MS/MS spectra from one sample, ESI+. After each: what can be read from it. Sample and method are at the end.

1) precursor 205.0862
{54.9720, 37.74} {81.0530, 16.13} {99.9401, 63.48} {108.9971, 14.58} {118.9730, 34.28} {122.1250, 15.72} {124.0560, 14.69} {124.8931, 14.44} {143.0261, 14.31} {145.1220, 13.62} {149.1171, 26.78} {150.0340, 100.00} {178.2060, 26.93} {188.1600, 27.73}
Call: Not annotated. tR 0.1 min.

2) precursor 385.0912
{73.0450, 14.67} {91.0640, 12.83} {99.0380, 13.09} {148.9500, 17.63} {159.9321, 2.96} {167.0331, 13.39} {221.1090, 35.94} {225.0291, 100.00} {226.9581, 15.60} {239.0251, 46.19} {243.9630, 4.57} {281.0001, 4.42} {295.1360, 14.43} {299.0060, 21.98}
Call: Likely siloxane background ion. This scan alone may not settle the call. (p = 0.93). tR 0.0 min.

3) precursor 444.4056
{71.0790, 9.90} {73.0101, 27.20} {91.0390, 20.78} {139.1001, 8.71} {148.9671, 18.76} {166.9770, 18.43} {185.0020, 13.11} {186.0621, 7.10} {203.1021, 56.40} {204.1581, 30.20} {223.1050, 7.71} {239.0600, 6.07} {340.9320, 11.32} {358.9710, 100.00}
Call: Tentative composition C26H54NO4+. This scan alone may not settle the call. Much of the strong signal is not assigned to this ion. tR 0.0 min.

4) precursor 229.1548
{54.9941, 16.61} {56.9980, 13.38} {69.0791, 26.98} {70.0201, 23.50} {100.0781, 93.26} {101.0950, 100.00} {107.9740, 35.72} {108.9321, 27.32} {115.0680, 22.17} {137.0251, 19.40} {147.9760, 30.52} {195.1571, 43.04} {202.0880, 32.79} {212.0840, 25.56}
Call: Tentative composition C11H21N2O3+. Much of the strong signal is not assigned to this ion. tR 0.1 min.

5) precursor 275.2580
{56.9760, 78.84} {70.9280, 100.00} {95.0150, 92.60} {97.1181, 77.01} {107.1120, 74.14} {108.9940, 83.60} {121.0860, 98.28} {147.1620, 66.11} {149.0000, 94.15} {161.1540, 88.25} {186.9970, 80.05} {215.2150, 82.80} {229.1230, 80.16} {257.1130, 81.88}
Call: No confident match or formula. tR 0.1 min.

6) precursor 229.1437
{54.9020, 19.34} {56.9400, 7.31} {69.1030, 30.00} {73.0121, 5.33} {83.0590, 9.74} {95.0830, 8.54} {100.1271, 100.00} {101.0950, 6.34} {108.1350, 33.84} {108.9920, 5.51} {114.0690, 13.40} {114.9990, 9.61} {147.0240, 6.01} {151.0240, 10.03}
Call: Tentative composition C12H21O4+. This ion alone may not settle the call. Much of the strong signal is not assigned to this ion. tR 0.0 min.

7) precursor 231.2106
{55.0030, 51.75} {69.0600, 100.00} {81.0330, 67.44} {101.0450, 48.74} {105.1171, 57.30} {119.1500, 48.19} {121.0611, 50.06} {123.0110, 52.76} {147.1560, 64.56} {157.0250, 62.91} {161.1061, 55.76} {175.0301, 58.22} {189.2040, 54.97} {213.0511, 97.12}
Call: No annotation. tR 0.1 min.

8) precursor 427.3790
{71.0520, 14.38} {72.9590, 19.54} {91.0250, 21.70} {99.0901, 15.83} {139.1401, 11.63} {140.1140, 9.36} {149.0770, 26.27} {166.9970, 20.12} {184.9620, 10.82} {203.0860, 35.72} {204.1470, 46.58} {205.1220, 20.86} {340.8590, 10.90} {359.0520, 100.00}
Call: Tentative composition C26H51O4+. This scan alone may not settle the call. Much of the strong signal is not assigned to this ion. tR 0.0 min.

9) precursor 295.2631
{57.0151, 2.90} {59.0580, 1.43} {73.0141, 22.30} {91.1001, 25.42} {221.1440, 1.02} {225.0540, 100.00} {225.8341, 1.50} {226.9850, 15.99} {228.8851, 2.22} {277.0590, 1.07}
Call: Likely siloxane background ion. This scan alone may not settle the call. (p = 0.93). tR 0.1 min.

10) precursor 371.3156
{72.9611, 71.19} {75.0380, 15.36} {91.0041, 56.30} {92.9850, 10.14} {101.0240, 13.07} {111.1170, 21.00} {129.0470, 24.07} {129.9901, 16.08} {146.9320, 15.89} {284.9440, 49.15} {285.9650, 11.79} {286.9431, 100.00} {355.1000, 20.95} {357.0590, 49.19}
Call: Tentative composition C22H43O4+. Much of the strong signal is not assigned to this ion. tR 0.1 min.

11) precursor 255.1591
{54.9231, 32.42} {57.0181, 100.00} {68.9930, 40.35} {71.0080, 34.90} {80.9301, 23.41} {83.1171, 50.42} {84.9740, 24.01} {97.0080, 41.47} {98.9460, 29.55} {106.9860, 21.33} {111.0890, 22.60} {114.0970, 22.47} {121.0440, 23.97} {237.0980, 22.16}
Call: No annotation. tR 0.1 min.

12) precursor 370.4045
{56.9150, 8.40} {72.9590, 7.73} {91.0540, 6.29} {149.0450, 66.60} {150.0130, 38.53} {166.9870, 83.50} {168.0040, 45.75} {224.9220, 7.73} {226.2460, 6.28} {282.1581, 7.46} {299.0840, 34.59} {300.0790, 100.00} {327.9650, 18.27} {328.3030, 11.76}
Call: Unknown. tR 0.1 min.

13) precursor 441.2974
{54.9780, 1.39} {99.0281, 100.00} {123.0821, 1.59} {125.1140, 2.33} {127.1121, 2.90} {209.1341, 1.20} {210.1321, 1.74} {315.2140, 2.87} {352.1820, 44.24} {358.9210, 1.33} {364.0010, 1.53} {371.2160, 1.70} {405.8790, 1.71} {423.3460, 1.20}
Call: Tentative composition C26H42NaO4+. This ion alone may not settle the call. Much of the strong signal is not assigned to this ion. tR 0.1 min.

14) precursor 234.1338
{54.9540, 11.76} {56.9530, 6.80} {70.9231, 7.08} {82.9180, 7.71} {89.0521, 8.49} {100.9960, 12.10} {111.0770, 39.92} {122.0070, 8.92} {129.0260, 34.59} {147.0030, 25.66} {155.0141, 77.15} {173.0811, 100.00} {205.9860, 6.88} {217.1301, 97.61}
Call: Tentative composition C10H20NO5+. tR 0.0 min.

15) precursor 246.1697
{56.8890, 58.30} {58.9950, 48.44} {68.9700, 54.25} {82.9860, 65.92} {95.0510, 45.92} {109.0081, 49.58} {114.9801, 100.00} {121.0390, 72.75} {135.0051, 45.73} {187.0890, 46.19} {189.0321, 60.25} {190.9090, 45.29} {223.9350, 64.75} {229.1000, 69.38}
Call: Tentative composition C12H24NO4+. Much of the strong signal is not assigned to this ion. tR 0.1 min.

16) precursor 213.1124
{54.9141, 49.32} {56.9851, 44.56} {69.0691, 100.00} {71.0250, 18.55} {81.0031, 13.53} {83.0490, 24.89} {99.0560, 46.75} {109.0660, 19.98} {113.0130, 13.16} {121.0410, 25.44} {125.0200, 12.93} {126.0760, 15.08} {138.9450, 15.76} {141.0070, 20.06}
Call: Tentative composition C11H17O4+. Much of the strong signal is not assigned to this ion. tR 0.0 min.

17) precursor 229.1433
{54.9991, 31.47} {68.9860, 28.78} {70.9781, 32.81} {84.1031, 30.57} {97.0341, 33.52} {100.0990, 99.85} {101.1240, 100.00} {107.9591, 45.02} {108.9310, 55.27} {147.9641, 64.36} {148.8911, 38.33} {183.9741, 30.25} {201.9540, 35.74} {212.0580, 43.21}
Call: Tentative composition C12H21O4+. This ion alone may not settle the call. Much of the strong signal is not assigned to this ion. tR 0.1 min.

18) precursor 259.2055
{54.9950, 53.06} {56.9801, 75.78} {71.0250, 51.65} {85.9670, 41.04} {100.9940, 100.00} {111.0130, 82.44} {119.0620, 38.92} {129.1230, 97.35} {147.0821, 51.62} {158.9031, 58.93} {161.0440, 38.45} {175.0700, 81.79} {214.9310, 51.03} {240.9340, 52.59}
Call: Unassigned. tR 0.1 min.

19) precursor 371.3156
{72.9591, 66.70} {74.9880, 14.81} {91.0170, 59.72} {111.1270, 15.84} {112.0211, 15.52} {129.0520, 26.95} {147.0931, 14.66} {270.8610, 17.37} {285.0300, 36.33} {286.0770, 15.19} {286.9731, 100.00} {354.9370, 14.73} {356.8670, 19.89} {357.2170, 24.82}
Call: Tentative composition C22H43O4+. Much of the strong signal is not assigned to this ion. tR 0.1 min.

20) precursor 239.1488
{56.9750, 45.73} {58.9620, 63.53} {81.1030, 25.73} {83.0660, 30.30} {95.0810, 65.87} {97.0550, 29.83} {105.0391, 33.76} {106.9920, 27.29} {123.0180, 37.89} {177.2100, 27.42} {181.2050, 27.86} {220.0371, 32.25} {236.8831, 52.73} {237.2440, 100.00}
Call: No confident match or formula. tR 0.1 min.

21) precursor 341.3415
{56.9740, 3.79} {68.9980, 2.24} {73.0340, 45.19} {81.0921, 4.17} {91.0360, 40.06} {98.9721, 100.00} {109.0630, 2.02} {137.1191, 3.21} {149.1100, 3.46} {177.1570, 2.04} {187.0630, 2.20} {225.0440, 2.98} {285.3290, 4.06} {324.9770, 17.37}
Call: Tentative composition C22H45O2+. Much of the strong signal is not assigned to this ion. tR 0.1 min.

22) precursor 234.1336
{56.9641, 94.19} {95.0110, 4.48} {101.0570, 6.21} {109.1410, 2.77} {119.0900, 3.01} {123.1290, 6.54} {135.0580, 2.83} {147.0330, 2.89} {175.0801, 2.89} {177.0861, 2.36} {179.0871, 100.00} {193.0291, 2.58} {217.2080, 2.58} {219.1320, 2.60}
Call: Tentative composition C10H20NO5+. This scan alone may not settle the call. Much of the strong signal is not assigned to this ion. tR 0.1 min.

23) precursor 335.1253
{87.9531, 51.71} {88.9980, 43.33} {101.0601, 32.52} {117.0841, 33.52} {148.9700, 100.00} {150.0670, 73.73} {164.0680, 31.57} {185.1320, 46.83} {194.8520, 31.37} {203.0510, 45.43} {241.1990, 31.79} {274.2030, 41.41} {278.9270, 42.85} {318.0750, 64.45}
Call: Tentative composition C19H20NaO4+. This ion alone may not settle the call. Much of the strong signal is not assigned to this ion. tR 0.1 min.

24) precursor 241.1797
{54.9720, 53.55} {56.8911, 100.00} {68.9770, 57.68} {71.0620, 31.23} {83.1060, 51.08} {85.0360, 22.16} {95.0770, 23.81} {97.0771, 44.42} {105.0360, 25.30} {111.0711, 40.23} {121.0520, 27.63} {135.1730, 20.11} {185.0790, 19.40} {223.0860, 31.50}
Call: No confident match or formula. tR 0.1 min.

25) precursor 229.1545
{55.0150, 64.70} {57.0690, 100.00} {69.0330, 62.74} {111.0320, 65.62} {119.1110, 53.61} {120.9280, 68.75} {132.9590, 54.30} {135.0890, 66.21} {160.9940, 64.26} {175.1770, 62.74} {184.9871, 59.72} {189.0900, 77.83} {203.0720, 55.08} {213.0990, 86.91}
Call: Tentative composition C11H21N2O3+. This scan alone may not settle the call. Much of the strong signal is not assigned to this ion. tR 0.1 min.

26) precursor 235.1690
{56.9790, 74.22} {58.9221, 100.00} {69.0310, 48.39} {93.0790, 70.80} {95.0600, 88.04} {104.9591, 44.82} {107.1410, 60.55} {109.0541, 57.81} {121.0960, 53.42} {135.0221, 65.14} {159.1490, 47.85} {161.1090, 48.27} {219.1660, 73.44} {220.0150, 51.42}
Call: Tentative composition C15H23O2+. This scan alone may not settle the call. Much of the strong signal is not assigned to this ion. tR 0.1 min.

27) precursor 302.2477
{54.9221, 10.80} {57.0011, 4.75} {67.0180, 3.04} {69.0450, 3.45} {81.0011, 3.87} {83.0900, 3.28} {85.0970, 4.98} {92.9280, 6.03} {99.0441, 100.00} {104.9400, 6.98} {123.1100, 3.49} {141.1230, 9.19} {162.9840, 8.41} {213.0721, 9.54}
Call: Tentative composition C20H32NO+. Much of the strong signal is not assigned to this ion. tR 0.1 min.

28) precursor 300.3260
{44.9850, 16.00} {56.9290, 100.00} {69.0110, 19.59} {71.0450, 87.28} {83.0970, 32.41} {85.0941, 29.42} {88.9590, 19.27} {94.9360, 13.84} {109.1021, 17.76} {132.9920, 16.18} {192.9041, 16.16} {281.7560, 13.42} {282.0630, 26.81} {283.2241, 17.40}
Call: Tentative composition C19H42NO+. This scan alone may not settle the call. Much of the strong signal is not assigned to this ion. tR 0.1 min.

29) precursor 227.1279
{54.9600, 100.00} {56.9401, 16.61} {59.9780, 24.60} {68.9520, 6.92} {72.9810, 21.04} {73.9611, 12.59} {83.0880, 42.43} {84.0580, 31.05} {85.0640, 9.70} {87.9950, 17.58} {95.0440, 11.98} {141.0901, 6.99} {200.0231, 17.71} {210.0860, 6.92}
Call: Composition C12H19O4+; not identified further. This scan alone may not settle the call. Much of the strong signal is not assigned to this ion. tR 0.0 min.

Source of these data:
Source: Homo sapiens
Instrument: Orbitrap Eclipse
This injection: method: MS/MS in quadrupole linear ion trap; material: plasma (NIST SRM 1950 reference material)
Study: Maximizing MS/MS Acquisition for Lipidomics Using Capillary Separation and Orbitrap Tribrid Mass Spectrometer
